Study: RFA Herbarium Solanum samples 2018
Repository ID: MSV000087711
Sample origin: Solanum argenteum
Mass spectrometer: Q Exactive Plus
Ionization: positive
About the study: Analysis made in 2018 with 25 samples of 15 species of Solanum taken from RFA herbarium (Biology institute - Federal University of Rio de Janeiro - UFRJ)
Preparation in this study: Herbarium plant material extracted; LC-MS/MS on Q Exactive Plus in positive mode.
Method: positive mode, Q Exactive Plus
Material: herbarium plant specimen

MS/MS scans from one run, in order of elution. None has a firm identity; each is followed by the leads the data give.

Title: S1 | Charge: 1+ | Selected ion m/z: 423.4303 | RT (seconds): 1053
1. 142.1588=1.000 C9H20N+
2. 100.1120=0.070 C6H14N+
3. 95.0855=0.056 C7H11+
4. 121.1007=0.053 C9H13+
5. 387.0733=0.052
6. 109.1009=0.046 C8H13+
7. 107.0858=0.045 C8H11+
8. 83.0607=0.035
9. 231.1732=0.033
10. 135.1165=0.030
11. 351.0952=0.029
12. 147.1172=0.027
13. 334.3000=0.024
14. 230.8225=0.023
Result: Tentative composition C27H55N2O+. Confidence 0.84.

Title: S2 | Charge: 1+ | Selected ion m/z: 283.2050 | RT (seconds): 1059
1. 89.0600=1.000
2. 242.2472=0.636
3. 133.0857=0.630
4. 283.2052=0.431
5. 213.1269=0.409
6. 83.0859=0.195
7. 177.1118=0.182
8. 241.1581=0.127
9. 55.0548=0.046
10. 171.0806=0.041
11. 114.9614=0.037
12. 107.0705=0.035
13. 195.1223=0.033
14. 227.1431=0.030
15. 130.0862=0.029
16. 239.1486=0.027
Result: Tentative composition C20H27O+. The call may need more than this one scan. Some main peaks are unassigned, so the spectrum may be mixed.

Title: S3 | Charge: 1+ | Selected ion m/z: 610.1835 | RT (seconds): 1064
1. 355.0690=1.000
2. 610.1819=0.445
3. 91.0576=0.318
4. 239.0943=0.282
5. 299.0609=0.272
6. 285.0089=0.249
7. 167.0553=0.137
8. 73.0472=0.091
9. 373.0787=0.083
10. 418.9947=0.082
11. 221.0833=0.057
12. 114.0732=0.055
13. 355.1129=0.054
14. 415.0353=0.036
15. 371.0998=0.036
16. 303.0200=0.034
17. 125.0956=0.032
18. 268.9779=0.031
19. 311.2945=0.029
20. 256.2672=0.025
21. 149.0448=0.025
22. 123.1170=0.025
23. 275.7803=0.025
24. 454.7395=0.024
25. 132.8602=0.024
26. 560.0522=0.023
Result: Reads as siloxane background ion. Confidence 0.95.
